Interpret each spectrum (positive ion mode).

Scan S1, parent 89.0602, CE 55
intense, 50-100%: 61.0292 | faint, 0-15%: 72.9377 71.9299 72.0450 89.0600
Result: Ion C4H9O2+, likely [M+H]+ of C4H8O2; structure open. (p = 0.73). Retention 22.0 min.
Possible structures for C4H8O2 [M+H]+ (probability): Ethyl acetate, CCOC(C)=O, p=24% | 2-methyloxetan-2-ol, CC1(O)CCO1, p=5% | 2-methoxy-3-methyloxirane, COC1OC1C, p=4% | something else, p=67%
Fragment ions: 89.0600: C4H9O2+ precursor | 61.0292: C2H5O2+ (C2H4 lost)

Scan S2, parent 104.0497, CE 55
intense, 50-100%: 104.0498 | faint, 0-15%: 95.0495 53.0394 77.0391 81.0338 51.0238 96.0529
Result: Composition C7H6N+; not identified further. Retention 22.0 min.

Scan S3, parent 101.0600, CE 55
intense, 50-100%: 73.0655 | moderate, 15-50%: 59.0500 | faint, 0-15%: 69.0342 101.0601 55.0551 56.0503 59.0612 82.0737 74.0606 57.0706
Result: Tentative composition C5H9O2+. (p = 0.70). Retention 22.1 min.
Possible structures for C5H8O2 [M+H]+ (probability): Acetylacetone, CC(=O)CC(C)=O, p=29% | something else, p=71%
Fragment ions: 101.0601: C5H9O2+ precursor | 73.0655: C4H9O+ (CO lost) | 69.0342: C4H5O+ (CH4O lost) | 59.0500: C3H7O+ (C2H2O lost) | 55.0551: C4H7+ (CH2O2 lost)

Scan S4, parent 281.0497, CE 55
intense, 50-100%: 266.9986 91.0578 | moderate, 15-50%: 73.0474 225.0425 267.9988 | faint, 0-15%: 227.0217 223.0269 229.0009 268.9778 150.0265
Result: Reads as siloxane background ion. (p = 0.95). Retention 22.1 min.

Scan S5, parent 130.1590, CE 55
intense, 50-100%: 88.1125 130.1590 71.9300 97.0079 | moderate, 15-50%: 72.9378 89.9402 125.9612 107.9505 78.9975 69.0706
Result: Composition C8H20N+; not identified further. Some main peaks are unassigned, so the spectrum may be mixed. Retention 22.1 min.

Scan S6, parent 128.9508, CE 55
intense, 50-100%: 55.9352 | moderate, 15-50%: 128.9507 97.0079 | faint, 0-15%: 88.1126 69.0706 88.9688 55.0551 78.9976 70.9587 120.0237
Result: Reads as iron adduct ion (FeC2H3NO2+). (p = 0.97). Retention 22.1 min.

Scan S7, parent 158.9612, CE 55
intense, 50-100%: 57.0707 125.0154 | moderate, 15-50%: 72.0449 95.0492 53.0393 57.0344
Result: Reads as inorganic or metal-containing ion. This scan alone may not settle the call. (p = 0.78). Retention 22.2 min.

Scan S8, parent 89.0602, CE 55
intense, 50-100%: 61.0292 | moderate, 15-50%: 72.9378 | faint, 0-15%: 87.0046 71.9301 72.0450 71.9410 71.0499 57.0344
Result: Ion C4H9O2+, likely [M+H]+ of C4H8O2; structure open. (p = 0.74). Retention 22.2 min.
Possible structures for C4H8O2 [M+H]+ (probability): Ethyl acetate, CCOC(C)=O, p=24% | 2-methyloxetan-2-ol, CC1(O)CCO1, p=5% | 2-methoxy-3-methyloxirane, COC1OC1C, p=4% | something else, p=67%
Fragment ions: 61.0292: C2H5O2+ (C2H4 lost)

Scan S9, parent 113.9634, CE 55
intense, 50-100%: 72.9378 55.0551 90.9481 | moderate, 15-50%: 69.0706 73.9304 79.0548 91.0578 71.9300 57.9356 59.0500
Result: Unassigned. The spectrum may be mixed. Retention 22.2 min.

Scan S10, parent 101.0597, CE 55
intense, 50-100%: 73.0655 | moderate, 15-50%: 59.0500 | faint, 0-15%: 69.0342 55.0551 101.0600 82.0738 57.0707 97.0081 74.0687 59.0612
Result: Tentative composition C5H9O2+. (p = 0.70). Retention 22.2 min.
Possible structures for C5H8O2 [M+H]+ (probability): Acetylacetone, CC(=O)CC(C)=O, p=29% | something else, p=71%
Fragment ions: 101.0600: C5H9O2+ precursor | 73.0655: C4H9O+ (CO lost) | 69.0342: C4H5O+ (CH4O lost) | 59.0500: C3H7O+ (C2H2O lost) | 57.0707: C4H9+ (CO2 lost) | 55.0551: C4H7+ (CH2O2 lost)

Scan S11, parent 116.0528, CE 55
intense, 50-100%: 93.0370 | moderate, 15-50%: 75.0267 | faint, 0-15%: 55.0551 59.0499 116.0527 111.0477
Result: Reads as aluminium adduct ion (AlC3H9N2O+). (p = 0.74). Retention 22.3 min.

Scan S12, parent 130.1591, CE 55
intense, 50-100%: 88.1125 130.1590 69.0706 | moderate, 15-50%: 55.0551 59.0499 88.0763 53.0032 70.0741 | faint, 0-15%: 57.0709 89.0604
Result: Tentative composition C8H20N+. (p = 0.90). Retention 22.3 min.
Fragment ions: 130.1590: C8H20N+ precursor | 88.1125: C5H14N+ (C3H6 lost) | 69.0706: C5H9+ (C3H11N lost) | 57.0709: C4H9+ (C4H11N lost) | 55.0551: C4H7+ (C4H13N lost)

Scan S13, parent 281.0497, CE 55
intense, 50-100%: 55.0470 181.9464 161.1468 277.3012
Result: Reads as siloxane background ion. This scan alone may not settle the call. (p = 0.77). Retention 22.3 min.

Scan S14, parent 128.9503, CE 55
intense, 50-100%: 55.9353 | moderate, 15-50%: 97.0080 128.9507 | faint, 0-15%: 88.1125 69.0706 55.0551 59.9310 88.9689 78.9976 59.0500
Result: Reads as iron adduct ion (FeC2H3NO2+). (p = 0.97). Retention 22.3 min.

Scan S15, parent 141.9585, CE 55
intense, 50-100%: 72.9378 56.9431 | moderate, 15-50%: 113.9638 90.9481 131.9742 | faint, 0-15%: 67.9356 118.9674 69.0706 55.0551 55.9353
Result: Reads as inorganic or metal-containing ion. (p = 0.80). Retention 22.3 min.

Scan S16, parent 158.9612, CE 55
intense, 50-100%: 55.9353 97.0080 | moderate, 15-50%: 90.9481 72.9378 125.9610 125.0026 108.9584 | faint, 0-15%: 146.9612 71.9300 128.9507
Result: Reads as inorganic or metal-containing ion. (p = 0.80). Retention 22.3 min.

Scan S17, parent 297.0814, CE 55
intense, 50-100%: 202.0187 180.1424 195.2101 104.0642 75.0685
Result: Reads as siloxane background ion. This scan alone may not settle the call. (p = 0.92). Retention 22.4 min.

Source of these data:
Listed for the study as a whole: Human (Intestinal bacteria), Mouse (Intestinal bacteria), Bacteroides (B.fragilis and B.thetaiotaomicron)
Instrument: Thermo Q-Exactive HF
Study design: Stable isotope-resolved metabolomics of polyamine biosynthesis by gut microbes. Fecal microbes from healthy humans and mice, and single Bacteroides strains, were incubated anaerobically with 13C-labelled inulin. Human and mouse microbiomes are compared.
This injection: time: 24 h; treatment: 13C-labelled inulin tracer; method: Fmoc-derivatization-LC-HRMS; material: culture medium supernatant
Title: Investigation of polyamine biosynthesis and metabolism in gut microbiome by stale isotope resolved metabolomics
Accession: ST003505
